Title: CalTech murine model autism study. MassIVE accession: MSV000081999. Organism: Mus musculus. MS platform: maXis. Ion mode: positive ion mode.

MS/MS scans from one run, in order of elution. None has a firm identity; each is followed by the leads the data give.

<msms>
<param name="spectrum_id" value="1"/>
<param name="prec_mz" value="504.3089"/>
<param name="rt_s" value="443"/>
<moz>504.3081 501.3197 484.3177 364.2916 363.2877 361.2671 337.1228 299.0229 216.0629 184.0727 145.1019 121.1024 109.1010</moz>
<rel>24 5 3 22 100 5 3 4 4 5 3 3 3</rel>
<annotation>"C25H47NO7P+ precursor" "" "" "" "C23H39O3+" "" "" "" "" "C5H15NO4P+" "" "" ""</annotation>
</msms>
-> Ion formula C25H47NO7P+; adduct and structure open. Class: Glycerophospholipids. This scan alone may not settle the call.

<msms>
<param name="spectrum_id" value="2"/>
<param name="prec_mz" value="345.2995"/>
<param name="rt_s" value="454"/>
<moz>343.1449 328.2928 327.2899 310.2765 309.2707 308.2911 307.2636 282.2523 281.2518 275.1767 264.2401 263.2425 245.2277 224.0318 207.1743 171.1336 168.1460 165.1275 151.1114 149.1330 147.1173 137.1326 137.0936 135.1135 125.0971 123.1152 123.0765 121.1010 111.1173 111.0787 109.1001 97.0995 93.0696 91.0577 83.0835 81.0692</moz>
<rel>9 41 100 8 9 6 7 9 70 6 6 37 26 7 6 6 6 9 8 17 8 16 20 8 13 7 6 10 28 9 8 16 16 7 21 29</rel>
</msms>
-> Best ion formula, uncertain: C20H41O4+. The call may need more than this one scan.

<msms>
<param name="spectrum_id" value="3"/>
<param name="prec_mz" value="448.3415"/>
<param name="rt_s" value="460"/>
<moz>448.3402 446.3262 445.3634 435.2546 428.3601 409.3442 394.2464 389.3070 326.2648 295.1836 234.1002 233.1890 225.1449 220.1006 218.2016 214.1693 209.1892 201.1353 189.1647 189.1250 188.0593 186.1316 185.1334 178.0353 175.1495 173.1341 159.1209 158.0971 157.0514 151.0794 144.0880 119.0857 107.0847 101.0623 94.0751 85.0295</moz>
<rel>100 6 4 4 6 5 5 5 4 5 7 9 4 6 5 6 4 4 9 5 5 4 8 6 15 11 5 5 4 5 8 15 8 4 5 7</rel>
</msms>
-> Ion formula C27H46NO4+; adduct and structure open.

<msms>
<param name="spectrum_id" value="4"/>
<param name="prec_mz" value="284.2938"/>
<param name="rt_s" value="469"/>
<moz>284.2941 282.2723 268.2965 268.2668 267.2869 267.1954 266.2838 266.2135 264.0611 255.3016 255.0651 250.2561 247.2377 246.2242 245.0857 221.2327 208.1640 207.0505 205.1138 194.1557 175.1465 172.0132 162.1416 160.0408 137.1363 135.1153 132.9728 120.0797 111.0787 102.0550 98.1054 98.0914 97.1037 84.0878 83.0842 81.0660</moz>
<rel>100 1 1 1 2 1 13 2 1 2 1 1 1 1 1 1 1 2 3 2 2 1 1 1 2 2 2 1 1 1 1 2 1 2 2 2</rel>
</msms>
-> Ion formula C18H38NO+; adduct and structure open.

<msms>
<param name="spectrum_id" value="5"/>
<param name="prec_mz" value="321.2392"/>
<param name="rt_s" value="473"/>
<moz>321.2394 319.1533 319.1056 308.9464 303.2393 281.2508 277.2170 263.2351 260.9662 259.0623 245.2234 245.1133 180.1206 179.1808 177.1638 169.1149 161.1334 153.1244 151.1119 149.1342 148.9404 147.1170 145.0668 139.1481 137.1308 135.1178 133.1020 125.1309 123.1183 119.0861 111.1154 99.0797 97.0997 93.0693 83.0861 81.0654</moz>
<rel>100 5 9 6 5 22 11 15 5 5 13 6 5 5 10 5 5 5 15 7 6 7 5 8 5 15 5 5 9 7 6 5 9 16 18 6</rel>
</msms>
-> Best ion formula, uncertain: C18H34NaO3+. Another ion of the same compound would help confirm this.

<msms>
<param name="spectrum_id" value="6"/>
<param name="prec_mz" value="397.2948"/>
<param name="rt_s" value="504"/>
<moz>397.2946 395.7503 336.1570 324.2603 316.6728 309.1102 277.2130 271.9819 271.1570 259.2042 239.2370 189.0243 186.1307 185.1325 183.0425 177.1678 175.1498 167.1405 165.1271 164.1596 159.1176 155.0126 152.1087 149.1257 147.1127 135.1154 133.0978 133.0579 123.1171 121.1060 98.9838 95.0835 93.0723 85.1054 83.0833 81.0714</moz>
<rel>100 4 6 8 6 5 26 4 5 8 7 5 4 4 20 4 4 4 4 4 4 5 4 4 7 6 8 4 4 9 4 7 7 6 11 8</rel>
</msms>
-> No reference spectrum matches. Formula: undetermined. By mass alone: 165.1271 C11H17O+, 147.1127 C6H15N2O2+.

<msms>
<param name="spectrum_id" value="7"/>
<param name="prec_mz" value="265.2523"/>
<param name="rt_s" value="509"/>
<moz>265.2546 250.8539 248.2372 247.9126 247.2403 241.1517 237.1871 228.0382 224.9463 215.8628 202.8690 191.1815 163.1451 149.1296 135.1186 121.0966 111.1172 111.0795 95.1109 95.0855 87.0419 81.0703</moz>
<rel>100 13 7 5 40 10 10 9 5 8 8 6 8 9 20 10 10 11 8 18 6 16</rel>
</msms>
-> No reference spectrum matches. Formula: undetermined. Losses from the precursor: H2O to 247.2403. By mass alone: 95.0855 C7H11+.

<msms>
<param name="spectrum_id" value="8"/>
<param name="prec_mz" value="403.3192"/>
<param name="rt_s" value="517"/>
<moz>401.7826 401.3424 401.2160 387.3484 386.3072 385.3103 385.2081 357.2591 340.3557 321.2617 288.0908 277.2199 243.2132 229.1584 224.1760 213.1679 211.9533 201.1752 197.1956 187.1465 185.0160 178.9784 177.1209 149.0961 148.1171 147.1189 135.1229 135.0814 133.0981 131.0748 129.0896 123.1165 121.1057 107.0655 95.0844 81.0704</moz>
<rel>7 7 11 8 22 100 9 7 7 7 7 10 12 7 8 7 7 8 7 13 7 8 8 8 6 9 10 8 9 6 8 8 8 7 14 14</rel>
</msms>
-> Best ion formula, uncertain: C26H43O3+.

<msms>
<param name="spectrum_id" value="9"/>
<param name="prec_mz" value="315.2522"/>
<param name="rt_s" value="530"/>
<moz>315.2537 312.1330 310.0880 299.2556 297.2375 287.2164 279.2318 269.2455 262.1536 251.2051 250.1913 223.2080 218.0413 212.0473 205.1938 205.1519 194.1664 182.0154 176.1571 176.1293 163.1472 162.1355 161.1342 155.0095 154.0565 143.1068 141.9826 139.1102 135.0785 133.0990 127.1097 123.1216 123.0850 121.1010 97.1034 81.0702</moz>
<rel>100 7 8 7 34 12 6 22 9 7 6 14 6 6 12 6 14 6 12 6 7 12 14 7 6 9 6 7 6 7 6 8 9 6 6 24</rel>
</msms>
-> Likely formula C18H34O4 ([M+H]+, ion C18H35O4+).

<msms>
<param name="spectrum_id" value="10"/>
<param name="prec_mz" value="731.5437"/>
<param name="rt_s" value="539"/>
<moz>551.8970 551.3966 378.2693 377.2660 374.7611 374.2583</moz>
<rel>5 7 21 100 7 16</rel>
<annotation>"" "" "" "" "" "C27H34O+•"</annotation>
</msms>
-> Probably MG 18:2, C21H38O4, as [2M+Na]+. Another ion of the same compound would help confirm this.

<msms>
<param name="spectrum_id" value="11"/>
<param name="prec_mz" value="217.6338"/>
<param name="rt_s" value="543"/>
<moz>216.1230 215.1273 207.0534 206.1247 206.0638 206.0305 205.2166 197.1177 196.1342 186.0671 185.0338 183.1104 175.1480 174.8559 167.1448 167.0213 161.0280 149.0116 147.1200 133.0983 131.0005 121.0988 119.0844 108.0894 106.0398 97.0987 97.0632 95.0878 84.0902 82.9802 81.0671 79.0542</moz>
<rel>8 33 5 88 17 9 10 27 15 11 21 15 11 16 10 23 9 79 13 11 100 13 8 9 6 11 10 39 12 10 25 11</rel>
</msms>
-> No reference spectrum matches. Formula: undetermined.

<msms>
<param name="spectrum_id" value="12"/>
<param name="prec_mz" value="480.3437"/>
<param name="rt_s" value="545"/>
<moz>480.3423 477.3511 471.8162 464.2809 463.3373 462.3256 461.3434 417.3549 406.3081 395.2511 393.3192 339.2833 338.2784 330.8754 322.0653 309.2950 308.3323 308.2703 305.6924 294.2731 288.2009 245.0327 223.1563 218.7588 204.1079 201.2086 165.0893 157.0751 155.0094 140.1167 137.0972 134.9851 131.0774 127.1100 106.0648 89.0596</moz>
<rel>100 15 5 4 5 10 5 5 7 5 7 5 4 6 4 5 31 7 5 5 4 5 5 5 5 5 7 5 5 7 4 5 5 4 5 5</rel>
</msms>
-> Best ion formula, uncertain: C24H51NO6P+. The call may need more than this one scan.

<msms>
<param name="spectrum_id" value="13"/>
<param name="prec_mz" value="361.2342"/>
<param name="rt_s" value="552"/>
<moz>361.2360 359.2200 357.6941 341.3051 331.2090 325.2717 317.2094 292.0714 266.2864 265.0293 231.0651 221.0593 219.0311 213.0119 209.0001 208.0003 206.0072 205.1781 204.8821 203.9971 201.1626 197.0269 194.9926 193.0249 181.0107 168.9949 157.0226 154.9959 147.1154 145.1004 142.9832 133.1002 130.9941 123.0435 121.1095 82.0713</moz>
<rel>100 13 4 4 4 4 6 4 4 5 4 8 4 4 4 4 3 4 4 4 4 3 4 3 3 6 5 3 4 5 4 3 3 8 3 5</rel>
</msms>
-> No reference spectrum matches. Formula: undetermined. By mass alone: 145.1004 C11H13+, 133.1002 C10H13+, 123.0435 C7H7O2+.

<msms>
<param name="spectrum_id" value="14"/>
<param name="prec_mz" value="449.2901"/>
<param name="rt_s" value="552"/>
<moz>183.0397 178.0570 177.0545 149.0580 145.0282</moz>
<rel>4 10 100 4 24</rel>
<annotation>"" "" "C10H9O3+" "" "C9H5O2+"</annotation>
</msms>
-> Likely formula C26H40O6 ([M+H]+, ion C26H41O6+). This scan alone may not settle the call.
Candidates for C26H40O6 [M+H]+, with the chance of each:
  16-feruloyloxypalmitic acid, COc1cc(C=CC(=O)OCCCCCCCCCCCCCCCC(=O)O)ccc1O: 0.27
  CCCCCCCCCCCCCCC(OC(=O)C=Cc1ccc(O)c(OC)c1)C(=O)O: 0.03
  none of these: 0.70

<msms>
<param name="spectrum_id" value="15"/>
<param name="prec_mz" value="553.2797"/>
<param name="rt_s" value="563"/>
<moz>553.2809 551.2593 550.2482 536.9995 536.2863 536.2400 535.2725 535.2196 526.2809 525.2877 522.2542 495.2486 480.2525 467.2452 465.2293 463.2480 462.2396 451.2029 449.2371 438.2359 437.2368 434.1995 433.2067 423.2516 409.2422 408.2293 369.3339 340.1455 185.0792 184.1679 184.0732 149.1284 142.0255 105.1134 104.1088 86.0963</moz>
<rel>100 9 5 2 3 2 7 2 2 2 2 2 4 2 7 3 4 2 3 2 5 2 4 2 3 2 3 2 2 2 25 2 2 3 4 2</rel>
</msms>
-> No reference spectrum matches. Formula: undetermined. By mass alone: 149.1284 C6H17N2O2+, 105.1134 C3H13N4+, 86.0963 C5H12N+.
